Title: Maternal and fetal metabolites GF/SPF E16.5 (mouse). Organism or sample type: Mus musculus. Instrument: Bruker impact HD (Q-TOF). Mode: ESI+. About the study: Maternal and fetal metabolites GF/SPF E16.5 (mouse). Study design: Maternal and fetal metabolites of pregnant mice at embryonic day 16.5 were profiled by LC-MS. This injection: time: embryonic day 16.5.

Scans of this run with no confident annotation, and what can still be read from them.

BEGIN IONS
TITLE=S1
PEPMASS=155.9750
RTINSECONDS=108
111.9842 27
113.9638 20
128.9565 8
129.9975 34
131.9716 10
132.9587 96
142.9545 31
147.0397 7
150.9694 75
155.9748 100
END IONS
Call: Reads as inorganic or metal-containing ion.

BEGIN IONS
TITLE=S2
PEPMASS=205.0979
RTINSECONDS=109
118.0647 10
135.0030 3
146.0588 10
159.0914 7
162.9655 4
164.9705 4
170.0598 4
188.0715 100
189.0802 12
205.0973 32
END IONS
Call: The ion is C11H13N2O2+. This scan alone may not settle the call.

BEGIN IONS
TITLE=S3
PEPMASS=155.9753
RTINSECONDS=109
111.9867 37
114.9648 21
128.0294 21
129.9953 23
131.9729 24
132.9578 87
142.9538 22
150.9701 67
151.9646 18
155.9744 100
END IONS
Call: Reads as inorganic or metal-containing ion.

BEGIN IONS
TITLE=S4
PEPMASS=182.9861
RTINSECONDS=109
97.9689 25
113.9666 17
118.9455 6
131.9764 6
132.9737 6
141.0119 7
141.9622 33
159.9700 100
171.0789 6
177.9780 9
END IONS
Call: Reads as inorganic or metal-containing ion.

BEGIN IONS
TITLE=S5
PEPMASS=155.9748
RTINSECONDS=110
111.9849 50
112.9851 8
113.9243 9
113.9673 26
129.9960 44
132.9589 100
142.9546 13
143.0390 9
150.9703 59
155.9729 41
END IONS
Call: Reads as inorganic or metal-containing ion.

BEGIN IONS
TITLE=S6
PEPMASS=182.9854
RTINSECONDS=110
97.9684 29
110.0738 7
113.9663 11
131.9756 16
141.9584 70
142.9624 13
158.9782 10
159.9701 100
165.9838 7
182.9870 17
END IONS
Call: Reads as inorganic or metal-containing ion.

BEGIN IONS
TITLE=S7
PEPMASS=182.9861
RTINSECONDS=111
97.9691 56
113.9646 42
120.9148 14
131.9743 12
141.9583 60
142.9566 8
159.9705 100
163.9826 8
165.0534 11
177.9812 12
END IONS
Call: Reads as inorganic or metal-containing ion.

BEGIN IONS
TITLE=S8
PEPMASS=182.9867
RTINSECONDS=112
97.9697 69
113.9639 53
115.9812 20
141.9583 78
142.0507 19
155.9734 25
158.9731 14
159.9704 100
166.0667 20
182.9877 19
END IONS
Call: Reads as inorganic or metal-containing ion.

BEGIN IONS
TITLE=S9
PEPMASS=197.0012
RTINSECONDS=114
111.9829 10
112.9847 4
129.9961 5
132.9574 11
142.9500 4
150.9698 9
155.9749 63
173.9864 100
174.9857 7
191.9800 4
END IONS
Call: Reads as inorganic or metal-containing ion.

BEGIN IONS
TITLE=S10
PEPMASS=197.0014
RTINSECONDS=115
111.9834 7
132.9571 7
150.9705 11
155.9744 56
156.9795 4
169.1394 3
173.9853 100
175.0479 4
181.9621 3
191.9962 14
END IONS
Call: Reads as inorganic or metal-containing ion.

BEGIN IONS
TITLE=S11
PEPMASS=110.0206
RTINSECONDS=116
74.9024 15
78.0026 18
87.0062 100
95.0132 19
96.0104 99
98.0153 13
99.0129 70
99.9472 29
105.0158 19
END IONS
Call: Unassigned.

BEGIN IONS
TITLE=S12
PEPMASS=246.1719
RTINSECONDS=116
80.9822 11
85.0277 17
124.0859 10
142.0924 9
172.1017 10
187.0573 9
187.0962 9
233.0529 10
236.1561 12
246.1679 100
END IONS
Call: Best ion formula, uncertain: C12H24NO4+. This scan alone may not settle the call.

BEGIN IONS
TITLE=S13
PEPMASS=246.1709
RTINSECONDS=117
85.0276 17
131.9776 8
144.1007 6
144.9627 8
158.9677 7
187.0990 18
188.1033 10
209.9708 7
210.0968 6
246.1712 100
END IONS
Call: Best ion formula, uncertain: C12H24NO4+.

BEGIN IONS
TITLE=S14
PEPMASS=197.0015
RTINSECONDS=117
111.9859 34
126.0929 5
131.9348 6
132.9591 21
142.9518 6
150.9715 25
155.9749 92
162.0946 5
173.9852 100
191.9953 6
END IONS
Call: Reads as inorganic or metal-containing ion.

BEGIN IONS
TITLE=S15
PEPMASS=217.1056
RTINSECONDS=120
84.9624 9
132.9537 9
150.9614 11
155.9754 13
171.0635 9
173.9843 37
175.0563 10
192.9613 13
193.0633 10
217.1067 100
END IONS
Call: Precursor loses C2H6O to 171.0635.

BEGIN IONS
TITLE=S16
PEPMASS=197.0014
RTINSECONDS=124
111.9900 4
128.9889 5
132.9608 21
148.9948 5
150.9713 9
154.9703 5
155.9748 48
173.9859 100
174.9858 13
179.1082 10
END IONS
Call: Reads as inorganic or metal-containing ion.

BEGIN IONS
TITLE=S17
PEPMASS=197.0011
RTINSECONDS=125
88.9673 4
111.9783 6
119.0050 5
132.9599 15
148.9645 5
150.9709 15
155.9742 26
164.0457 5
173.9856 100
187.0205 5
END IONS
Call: Reads as inorganic or metal-containing ion.

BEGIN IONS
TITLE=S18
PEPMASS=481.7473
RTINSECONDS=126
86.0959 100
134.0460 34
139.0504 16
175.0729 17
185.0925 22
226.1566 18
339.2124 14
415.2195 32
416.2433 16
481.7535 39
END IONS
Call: No confident match or formula.

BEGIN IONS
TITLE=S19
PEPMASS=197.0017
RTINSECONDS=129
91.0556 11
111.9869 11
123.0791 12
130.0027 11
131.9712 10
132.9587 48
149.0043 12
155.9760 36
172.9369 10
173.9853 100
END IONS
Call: Reads as inorganic or metal-containing ion. This scan alone may not settle the call.

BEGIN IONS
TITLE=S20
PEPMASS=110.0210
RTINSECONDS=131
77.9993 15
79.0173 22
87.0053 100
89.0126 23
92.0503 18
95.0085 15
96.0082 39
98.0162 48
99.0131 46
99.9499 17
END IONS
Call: Unknown.

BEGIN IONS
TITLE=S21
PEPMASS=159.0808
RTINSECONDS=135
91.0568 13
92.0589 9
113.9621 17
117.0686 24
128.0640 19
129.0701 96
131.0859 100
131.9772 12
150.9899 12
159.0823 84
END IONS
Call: Precursor loses CO to 131.0859, CH2O to 129.0701. Ranked ion formulas (unconfirmed): C11H11O+ 0.82. If C11H11O+: fragments: 131.0859 C10H11+, 129.0701 C10H9+, 117.0686 C9H9+.

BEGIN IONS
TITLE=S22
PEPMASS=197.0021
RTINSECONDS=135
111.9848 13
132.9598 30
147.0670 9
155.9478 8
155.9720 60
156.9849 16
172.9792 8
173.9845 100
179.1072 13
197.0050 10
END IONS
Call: Reads as inorganic or metal-containing ion.

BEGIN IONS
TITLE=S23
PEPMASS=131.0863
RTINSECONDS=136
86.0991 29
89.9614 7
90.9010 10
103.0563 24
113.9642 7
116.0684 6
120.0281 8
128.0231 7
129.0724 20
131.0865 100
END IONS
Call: Best ion formula, uncertain: C10H11+. This scan alone may not settle the call.

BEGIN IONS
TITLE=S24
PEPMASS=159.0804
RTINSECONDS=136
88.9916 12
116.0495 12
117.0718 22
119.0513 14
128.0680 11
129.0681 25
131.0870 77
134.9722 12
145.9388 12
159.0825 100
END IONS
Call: Unknown.

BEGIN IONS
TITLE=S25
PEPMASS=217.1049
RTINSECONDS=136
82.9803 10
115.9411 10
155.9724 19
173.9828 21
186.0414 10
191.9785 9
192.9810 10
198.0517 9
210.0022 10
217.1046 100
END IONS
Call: Unknown.

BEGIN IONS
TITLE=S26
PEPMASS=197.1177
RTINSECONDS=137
109.0674 4
133.1018 19 C10H13+ (CH2O2 + H2O lost)
135.1182 14
155.9749 15
158.9883 3
161.0959 9 C11H13O+ (2 H2O lost)
172.0859 4
173.9858 22
179.1074 35 C11H15O2+ (H2O lost)
197.1181 100 precursor
END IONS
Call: Tentatively Loliolide, CC1(C)CC(O)CC2(C)OC(=O)C=C12 (C11H16O3, [M+H]+). This scan alone may not settle the call.
Structure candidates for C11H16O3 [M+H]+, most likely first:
- Loliolide, CC1(C)CC(O)CC2(C)OC(=O)C=C12 0.67
- 9-ethyl-9-hydroxy-4-oxatricyclo[5.2.1.02,6]decan-3-one, CCC1(O)CC2CC1C1C(=O)OCC21 0.03
- 8-ethyl-8-hydroxy-4-oxatricyclo[5.2.1.02,6]decan-3-one, CCC1(O)CC2CC1C1COC(=O)C21 0.03
- something else 0.27

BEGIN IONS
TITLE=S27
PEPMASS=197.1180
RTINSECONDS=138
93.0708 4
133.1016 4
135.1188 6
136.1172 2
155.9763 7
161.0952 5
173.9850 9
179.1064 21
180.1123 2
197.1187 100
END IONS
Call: Precursor loses H2O to 179.1064, CH2O2 + H2O to 133.1016.

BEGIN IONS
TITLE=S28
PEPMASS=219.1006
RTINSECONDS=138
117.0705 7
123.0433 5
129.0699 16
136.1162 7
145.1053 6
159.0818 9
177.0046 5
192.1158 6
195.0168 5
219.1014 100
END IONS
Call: Unknown.

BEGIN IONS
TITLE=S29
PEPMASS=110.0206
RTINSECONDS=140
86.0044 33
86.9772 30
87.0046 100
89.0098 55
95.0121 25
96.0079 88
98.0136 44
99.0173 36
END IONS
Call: Not annotated.

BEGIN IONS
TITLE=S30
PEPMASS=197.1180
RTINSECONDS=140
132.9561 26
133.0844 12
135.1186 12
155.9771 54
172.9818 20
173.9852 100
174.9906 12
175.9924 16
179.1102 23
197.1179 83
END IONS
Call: The ion is C11H17O3+. Much of the strong signal is not assigned to this ion.

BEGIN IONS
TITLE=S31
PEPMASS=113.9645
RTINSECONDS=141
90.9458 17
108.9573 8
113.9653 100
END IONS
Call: Reads as inorganic or metal-containing ion.

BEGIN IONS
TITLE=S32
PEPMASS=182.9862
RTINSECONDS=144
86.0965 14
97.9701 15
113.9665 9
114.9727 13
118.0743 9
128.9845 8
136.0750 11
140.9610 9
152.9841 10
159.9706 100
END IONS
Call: Reads as inorganic or metal-containing ion. This scan alone may not settle the call.

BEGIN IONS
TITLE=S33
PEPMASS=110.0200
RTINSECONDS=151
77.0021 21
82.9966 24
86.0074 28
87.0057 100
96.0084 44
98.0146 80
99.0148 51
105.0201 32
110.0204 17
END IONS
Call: Probably not a sample metabolite as such: magnesium adduct ion, MgC2H7O2Na+.

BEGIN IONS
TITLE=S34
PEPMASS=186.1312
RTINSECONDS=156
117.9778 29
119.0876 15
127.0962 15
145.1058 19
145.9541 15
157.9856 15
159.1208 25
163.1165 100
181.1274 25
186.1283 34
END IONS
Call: Precursor loses HCN to 159.1208.
